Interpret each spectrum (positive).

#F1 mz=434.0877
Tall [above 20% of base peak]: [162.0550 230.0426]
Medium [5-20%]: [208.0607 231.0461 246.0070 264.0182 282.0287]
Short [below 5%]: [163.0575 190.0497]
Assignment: Tentative formulas, best first: C18H21NNaO8S+, score 0.15. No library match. Eluted at 2.3 min.

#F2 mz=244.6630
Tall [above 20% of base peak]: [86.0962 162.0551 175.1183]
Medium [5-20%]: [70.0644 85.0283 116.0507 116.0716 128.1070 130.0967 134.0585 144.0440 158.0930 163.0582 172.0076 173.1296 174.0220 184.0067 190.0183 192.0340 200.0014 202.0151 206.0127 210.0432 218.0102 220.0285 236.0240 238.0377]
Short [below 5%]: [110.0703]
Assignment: No confident formula. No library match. Eluted at 2.3 min.

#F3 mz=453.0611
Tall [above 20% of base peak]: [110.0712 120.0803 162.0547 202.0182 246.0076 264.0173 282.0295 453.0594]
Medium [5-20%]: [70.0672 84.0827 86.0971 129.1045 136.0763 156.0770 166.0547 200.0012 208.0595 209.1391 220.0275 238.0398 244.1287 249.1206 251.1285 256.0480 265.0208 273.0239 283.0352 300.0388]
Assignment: Fragments with one fitting formula: 136.0763 C8H10NO+, 86.0971 C5H12N+. No confident formula. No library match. Eluted at 2.3 min.

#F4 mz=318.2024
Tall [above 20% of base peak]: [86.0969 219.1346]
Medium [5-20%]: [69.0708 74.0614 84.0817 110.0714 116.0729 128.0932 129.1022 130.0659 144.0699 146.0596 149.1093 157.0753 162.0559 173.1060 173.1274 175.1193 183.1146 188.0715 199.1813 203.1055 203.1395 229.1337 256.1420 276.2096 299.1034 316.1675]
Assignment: Fragments with one fitting formula: 130.0659 C9H8N+, 86.0969 C5H12N+, 84.0817 C5H10N+, 69.0708 C5H9+. Tentative formulas, best first: C14H28N3O5+, score 0.26. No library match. Eluted at 2.3 min.

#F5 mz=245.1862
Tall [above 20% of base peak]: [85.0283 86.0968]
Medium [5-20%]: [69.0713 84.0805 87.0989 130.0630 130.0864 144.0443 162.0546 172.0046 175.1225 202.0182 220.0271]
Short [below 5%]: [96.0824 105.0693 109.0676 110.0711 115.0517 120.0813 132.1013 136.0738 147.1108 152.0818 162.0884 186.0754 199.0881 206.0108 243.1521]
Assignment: C12H25N2O3+; most likely C12H24N2O3 as [M+H]+. No structure assigned. Likely class: Carboxylic acids and derivatives. Eluted at 2.4 min.
Peak assignments: 175.1225 C11H15N2+ (CH10O3 lost); 130.0864 C6H12NO2+; 86.0968 C5H12N+; 85.0283 C4H5O2+; 84.0805 C5H10N+

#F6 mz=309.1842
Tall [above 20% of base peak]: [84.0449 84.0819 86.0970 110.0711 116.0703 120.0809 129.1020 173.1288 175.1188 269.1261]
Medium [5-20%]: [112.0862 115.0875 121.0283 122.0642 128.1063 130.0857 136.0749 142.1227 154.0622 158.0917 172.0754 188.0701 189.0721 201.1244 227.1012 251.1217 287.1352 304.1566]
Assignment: Fragments with one fitting formula: 116.0703 C5H10NO2+, 115.0875 C5H11N2O+, 86.0970 C5H12N+, 84.0819 C5H10N+, 84.0449 C4H6NO+. No confident formula. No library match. Eluted at 2.4 min.

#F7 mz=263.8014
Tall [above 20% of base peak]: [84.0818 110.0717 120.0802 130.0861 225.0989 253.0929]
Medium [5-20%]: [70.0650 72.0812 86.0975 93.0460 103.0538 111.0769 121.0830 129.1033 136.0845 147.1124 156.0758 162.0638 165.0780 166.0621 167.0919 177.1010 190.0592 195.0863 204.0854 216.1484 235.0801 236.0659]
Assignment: No confident formula. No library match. Eluted at 2.4 min.

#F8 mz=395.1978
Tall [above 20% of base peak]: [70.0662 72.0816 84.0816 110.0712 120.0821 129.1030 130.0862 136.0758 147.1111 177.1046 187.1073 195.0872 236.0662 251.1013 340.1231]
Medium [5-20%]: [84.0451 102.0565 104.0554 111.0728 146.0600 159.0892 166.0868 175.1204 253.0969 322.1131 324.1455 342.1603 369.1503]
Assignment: Fragments with one fitting formula: 129.1030 C6H13N2O+, 84.0816 C5H10N+, 84.0451 C4H6NO+, 72.0816 C4H10N+, 70.0662 C4H8N+. No confident formula. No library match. Eluted at 2.4 min.

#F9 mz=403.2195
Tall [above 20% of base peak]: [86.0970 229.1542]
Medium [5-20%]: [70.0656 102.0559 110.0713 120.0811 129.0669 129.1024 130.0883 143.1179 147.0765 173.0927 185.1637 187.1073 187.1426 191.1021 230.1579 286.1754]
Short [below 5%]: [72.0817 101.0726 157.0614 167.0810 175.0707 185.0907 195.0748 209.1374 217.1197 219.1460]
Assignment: C17H31N4O7+; most likely C17H30N4O7 as [M+H]+. No structure assigned. A better scan would help confirm this. Eluted at 2.4 min.
Peak assignments: 286.1754 C13H24N3O4+; 229.1542 C11H21N2O3+; 217.1197 C9H17N2O4+; 191.1021 C7H15N2O4+; 187.1073 C8H15N2O3+; 185.1637 C10H21N2O+; 173.0927 C7H13N2O3+; 167.0810 C8H11N2O2+; 147.0765 C5H11N2O3+; 143.1179 C7H15N2O+; 129.1024 C6H13N2O+; 129.0669 C5H9N2O2+; 110.0713 C5H8N3+; 102.0559 C4H8NO2+; 86.0970 C5H12N+; 72.0817 C4H10N+; 70.0656 C4H8N+

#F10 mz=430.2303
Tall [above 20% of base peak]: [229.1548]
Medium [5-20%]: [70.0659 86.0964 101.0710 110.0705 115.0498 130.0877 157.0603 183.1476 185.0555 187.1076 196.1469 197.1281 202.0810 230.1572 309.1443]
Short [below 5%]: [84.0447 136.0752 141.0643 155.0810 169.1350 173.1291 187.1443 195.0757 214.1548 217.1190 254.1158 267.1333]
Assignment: C18H32N5O7+; most likely C18H31N5O7 as [M+H]+. No structure assigned. Eluted at 2.4 min.
Peak assignments: 309.1443 C15H21N2O5+; 267.1333 C13H19N2O4+; 254.1158 C16H16NO2+; 229.1548 C11H21N2O3+; 214.1548 C10H20N3O2+; 202.0810 C7H12N3O4+; 197.1281 C10H17N2O2+; 187.1443 C9H19N2O2+; 187.1076 C8H15N2O3+; 185.0555 C7H9N2O4+; 157.0603 C6H9N2O3+; 155.0810 C7H11N2O2+; 136.0752 C8H10NO+; 115.0498 C4H7N2O2+; 110.0705 C5H8N3+; 101.0710 C4H9N2O+; 86.0964 C5H12N+; 84.0447 C4H6NO+; 70.0659 C4H8N+

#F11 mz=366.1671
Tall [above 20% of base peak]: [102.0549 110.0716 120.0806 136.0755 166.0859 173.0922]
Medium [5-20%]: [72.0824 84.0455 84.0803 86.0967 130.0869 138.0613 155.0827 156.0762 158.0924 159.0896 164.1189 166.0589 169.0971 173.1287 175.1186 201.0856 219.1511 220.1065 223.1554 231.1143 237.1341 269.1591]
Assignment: Tentatively Ala-Phe-Glu, CC(N)C(=O)NC(Cc1ccccc1)C(=O)NC(CCC(=O)O)C(=O)O or a related isomer (C17H23N3O6, [M+H]+). Eluted at 2.4 min.
Peak assignments: 231.1143 C13H15N2O2+; 220.1065 C11H14N3O2+; 201.0856 C8H13N2O4+; 173.1287 C8H17N2O2+; 173.0922 C7H13N2O3+; 169.0971 C8H13N2O2+; 166.0859 C9H12NO2+; 164.1189 C9H14N3+; 158.0924 C6H12N3O2+; 156.0762 C6H10N3O2+; 136.0755 C8H10NO+; 130.0869 C6H12NO2+; 110.0716 C5H8N3+; 102.0549 C4H8NO2+; 86.0967 C5H12N+; 84.0803 C5H10N+; 84.0455 C4H6NO+

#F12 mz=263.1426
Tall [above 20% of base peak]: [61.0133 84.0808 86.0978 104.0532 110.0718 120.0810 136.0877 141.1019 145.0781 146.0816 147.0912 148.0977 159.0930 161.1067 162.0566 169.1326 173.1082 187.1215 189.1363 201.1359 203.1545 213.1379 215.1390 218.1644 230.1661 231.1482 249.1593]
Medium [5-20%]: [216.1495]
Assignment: Tentatively Met-Leu, CSCCC(N)C(=O)NC(CC(C)C)C(=O)O or a related isomer (C11H22N2O3S, [M+H]+). Likely class: Carboxylic acids and derivatives. A better scan would help confirm this. Eluted at 2.5 min.
Ranked candidates for C11H22N2O3S [M+H]+: methionylisoleucine, CCC(C)C(NC(=O)C(N)CCSC)C(=O)O: 30%; Met-Leu, CSCCC(N)C(=O)NC(CC(C)C)C(=O)O: 3%; none of these: 67%
Peak assignments: 215.1390 C10H19N2O3+ (CH4S lost); 173.1082 C11H13N2+ (H10O3S lost); 169.1326 C9H17N2O+ (C2H6O2S lost); 161.1067 C10H13N2+; 148.0977 C6H14NO3+; 147.0912 C9H11N2+; 146.0816 C6H12NO3+; 141.1019 C7H13N2O+; 136.0877 C9H12O+•; 104.0532 C4H10NS+; 84.0808 C5H10N+

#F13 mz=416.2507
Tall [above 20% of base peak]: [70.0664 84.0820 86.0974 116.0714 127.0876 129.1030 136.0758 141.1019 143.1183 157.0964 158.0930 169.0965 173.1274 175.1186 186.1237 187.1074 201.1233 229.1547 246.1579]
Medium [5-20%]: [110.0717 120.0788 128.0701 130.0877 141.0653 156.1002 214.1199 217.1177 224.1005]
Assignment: Fragments with one fitting formula: 141.0653 C6H9N2O2+, 129.1030 C6H13N2O+, 127.0876 C6H11N2O+, 116.0714 C5H10NO2+, 86.0974 C5H12N+. No confident formula. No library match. Eluted at 2.5 min.

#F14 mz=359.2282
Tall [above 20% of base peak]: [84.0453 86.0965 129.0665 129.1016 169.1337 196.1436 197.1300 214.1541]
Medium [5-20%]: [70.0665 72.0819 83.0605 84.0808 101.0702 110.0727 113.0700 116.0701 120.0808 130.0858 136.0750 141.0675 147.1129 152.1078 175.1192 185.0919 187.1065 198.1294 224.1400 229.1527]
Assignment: Tentatively Gln-Leu-Val, CC(C)CC(NC(=O)C(N)CCC(N)=O)C(=O)NC(C(=O)O)C(C)C or a related isomer (C16H30N4O5, [M+H]+). Eluted at 2.5 min.
Ranked candidates for C16H30N4O5 [M+H]+: Gln-Leu-Val, CC(C)CC(NC(=O)C(N)CCC(N)=O)C(=O)NC(C(=O)O)C(C)C: 15%; Gln-Ile-Val, CCC(C)C(NC(=O)C(N)CCC(N)=O)C(=O)NC(C(=O)O)C(C)C: 4%; none of these: 81%
Peak assignments: 224.1400 C11H18N3O2+; 214.1541 C10H20N3O2+; 196.1436 C10H18N3O+; 187.1065 C8H15N2O3+; 185.0919 C8H13N2O3+; 175.1192 C6H15N4O2+; 169.1337 C9H17N2O+; 152.1078 C9H14NO+; 147.1129 C6H15N2O2+; 136.0750 C8H10NO+; 130.0858 C6H12NO2+; 129.1016 C6H13N2O+; 129.0665 C5H9N2O2+; 116.0701 C5H10NO2+; 113.0700 C5H9N2O+; 101.0702 C4H9N2O+; 86.0965 C5H12N+; 84.0808 C5H10N+; 84.0453 C4H6NO+; 83.0605 C4H7N2+; 72.0819 C4H10N+

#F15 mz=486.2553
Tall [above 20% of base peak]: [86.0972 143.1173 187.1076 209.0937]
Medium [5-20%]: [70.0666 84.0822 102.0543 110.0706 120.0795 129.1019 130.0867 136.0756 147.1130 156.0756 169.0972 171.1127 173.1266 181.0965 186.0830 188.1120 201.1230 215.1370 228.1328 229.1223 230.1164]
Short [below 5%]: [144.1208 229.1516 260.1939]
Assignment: C21H36N5O8+; most likely C21H35N5O8 as [M+H]+. No structure assigned. A better scan would help confirm this. Eluted at 2.5 min.
Peak assignments: 229.1223 C15H17O2+; 228.1328 C10H18N3O3+; 209.0937 C13H11N3+•; 201.1230 C9H17N2O3+; 187.1076 C8H15N2O3+; 181.0965 C9H13N2O2+; 171.1127 C8H15N2O2+; 169.0972 C8H13N2O2+; 156.0756 C6H10N3O2+; 147.1130 C6H15N2O2+; 143.1173 C7H15N2O+; 136.0756 C8H10NO+; 130.0867 C6H12NO2+; 129.1019 C6H13N2O+; 110.0706 C5H8N3+; 102.0543 C4H8NO2+; 86.0972 C5H12N+

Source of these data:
Organism: Mus musculus
Mass spectrometer: maXis
Preparation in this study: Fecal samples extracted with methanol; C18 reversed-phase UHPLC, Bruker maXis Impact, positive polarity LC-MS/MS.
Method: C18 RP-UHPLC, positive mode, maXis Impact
Material: feces
Extract: methanol
Dataset: SEED Mouse Fecal
